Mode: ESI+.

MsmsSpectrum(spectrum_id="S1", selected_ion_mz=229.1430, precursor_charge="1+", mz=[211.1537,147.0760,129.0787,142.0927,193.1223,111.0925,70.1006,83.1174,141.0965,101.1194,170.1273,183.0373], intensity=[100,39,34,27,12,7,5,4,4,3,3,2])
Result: The ion is C12H21O4+. A better scan would help confirm this. Much of the strong signal is not assigned to this ion. Retention time: 4.3 min.

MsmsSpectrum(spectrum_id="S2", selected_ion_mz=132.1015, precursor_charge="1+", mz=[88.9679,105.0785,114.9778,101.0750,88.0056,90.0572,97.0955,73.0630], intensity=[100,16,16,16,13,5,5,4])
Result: Best ion formula, uncertain: C6H14NO2+. A better scan would help confirm this. Much of the strong signal is not assigned to this ion. Retention time: 4.3 min.

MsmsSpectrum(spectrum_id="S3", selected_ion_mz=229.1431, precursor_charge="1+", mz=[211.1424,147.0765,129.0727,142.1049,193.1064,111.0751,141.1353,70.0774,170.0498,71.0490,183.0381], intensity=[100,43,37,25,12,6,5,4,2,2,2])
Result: Best ion formula, uncertain: C12H21O4+. A better scan would help confirm this. Much of the strong signal is not assigned to this ion. Retention time: 4.3 min.

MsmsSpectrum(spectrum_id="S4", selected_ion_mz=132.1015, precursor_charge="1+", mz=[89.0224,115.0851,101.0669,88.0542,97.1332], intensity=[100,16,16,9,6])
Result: Best ion formula, uncertain: C6H14NO2+. A better scan would help confirm this. Much of the strong signal is not assigned to this ion. Retention time: 4.3 min.

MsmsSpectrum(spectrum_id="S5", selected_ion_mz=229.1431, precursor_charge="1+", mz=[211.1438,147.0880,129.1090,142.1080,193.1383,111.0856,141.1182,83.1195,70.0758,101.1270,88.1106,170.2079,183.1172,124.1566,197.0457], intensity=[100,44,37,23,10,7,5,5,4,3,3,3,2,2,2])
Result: Best ion formula, uncertain: C12H21O4+. A better scan would help confirm this. Much of the strong signal is not assigned to this ion. Retention time: 4.3 min.

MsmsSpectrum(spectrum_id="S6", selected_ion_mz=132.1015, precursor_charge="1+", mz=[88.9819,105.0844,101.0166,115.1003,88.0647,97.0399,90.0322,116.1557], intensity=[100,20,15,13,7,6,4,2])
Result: Best ion formula, uncertain: C6H14NO2+. A better scan would help confirm this. Much of the strong signal is not assigned to this ion. Retention time: 4.3 min.

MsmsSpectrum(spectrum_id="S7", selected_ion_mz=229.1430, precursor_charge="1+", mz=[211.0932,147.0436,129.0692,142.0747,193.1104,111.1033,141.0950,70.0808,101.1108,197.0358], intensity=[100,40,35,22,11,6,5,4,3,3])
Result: Best ion formula, uncertain: C12H21O4+. A better scan would help confirm this. Much of the strong signal is not assigned to this ion. Retention time: 4.3 min.

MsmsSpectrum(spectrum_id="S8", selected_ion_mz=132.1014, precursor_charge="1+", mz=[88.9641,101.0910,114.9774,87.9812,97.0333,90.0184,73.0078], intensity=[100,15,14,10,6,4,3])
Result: Best ion formula, uncertain: C6H14NO2+. Much of the strong signal is not assigned to this ion. Retention time: 4.3 min.

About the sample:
Source: Homo sapiens
Instrument: LTQ Orbitrap Velos (Thermo Scientific)
Study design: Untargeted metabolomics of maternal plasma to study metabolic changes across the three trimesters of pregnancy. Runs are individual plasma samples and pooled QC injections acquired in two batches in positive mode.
Material: maternal plasma
Study: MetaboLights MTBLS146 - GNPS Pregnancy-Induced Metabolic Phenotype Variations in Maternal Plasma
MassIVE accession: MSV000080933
